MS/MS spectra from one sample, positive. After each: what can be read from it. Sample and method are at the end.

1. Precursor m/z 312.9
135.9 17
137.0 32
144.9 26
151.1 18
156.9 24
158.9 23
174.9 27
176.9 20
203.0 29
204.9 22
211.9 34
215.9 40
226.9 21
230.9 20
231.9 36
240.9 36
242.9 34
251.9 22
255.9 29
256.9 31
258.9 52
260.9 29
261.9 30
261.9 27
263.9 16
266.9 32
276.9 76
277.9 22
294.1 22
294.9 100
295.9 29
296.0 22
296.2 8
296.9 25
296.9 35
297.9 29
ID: Likely inorganic or metal-containing ion. Retention time: 1.8 min.

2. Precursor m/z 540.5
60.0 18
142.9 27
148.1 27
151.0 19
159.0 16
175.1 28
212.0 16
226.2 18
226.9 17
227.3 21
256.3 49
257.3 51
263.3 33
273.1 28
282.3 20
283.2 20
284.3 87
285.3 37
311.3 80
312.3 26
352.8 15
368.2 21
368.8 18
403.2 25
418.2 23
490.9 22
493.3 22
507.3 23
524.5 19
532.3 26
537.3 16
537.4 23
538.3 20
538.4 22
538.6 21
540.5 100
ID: Ion formula probably C34H70NO3+. This scan alone may not settle the call. Retention time: 10.7 min.

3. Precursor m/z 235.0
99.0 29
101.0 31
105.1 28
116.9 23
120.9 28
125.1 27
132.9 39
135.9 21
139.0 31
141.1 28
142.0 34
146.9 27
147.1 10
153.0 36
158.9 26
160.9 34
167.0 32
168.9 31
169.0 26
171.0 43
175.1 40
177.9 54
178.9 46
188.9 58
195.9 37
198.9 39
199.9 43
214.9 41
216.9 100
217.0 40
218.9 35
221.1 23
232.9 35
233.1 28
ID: Likely inorganic or metal-containing ion. Retention time: 4.2 min.

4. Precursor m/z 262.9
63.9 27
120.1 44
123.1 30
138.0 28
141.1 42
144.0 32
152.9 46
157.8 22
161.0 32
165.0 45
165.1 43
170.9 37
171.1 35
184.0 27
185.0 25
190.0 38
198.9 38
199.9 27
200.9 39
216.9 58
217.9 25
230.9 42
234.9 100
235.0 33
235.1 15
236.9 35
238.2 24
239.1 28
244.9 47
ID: Likely inorganic or metal-containing ion. Retention time: 2.7 min.

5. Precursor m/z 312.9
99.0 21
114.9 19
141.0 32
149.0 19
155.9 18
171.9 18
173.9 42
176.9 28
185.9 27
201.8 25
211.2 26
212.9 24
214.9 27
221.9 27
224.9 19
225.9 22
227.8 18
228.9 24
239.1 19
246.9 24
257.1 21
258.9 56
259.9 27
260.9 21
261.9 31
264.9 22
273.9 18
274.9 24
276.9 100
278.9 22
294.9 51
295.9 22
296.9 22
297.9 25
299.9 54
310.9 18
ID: Likely inorganic or metal-containing ion. Retention time: 2.3 min.

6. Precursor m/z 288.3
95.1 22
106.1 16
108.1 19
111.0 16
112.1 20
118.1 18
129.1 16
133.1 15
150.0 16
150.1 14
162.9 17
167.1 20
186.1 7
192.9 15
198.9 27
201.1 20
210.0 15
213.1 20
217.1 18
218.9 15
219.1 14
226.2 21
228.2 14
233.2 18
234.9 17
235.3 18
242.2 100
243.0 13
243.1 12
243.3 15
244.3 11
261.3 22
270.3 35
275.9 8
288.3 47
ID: Ion formula probably C17H38NO2+. This scan alone may not settle the call. Retention time: 4.9 min.

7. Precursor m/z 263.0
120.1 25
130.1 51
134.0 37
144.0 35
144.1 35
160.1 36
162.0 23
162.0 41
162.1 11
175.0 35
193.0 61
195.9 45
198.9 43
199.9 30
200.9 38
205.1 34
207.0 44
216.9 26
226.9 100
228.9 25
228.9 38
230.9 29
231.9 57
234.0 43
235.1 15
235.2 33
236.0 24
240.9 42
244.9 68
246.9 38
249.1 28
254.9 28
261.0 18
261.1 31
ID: Likely inorganic or metal-containing ion. Retention time: 2.3 min.

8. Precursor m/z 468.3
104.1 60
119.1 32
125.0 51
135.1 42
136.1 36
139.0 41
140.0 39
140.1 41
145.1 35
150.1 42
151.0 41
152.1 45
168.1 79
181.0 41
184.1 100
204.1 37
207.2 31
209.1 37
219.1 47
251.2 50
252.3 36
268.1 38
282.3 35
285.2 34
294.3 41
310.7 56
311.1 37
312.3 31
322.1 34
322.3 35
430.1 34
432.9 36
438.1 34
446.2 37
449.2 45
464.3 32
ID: Ion formula probably C22H47NO7P+. This scan alone may not settle the call. Retention time: 5.8 min.

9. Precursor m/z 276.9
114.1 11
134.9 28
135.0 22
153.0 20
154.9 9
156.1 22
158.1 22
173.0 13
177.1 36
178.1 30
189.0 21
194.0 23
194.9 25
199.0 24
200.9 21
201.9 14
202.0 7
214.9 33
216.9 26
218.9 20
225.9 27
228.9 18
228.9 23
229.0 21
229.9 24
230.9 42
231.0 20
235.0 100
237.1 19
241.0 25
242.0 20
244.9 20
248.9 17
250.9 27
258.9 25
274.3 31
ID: Likely inorganic or metal-containing ion. Retention time: 1.6 min.

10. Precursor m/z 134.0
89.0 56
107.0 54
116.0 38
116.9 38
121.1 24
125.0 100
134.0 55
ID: Likely inorganic or metal-containing ion. Retention time: 2.6 min.

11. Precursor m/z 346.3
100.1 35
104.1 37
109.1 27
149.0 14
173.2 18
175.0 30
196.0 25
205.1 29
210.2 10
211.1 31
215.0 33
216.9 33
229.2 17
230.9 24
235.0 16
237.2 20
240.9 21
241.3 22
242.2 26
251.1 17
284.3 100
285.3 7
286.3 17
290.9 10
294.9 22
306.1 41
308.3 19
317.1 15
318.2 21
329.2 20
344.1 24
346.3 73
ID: Ion formula probably C20H44NO3+. This scan alone may not settle the call. Retention time: 4.5 min.

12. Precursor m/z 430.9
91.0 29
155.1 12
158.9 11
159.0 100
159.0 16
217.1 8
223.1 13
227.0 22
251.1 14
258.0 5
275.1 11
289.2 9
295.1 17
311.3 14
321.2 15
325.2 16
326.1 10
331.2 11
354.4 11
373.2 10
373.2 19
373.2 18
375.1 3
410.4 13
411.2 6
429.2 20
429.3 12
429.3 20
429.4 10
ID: Likely inorganic or metal-containing ion. This scan alone may not settle the call. Retention time: 11.0 min.

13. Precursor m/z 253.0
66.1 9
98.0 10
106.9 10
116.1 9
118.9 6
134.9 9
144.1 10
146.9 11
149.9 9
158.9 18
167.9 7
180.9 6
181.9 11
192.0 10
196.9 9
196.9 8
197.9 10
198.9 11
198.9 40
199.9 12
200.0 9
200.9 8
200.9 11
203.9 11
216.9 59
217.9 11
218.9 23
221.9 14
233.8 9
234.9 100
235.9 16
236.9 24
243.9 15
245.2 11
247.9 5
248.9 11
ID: Likely inorganic or metal-containing ion. Retention time: 1.5 min.

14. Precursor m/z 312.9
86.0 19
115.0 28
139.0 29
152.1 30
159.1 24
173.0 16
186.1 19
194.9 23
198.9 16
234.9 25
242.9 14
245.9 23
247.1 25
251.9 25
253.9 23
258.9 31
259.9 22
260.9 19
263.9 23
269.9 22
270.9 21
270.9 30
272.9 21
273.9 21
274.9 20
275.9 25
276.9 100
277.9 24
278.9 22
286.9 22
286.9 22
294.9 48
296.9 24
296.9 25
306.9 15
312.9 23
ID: Likely inorganic or metal-containing ion. Retention time: 1.9 min.

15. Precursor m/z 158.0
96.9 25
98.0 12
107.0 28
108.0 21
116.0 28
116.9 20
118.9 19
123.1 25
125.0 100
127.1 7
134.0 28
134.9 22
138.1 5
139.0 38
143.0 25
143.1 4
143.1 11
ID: Likely inorganic or metal-containing ion. Retention time: 3.5 min.

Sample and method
Organism listed for the study: Bryozoan and Tunicates
Acquired on: maXis
Preparation in this study: Invertebrate extracts analysed by UPLC-MS/MS on a maXis instrument.
Study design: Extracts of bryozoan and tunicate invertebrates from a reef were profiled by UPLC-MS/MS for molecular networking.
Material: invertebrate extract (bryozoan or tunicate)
Method: UPLC-MS/MS, maXis
Project: Moorea Reef Invertebrate Interactions UPLC MS/MS
Repository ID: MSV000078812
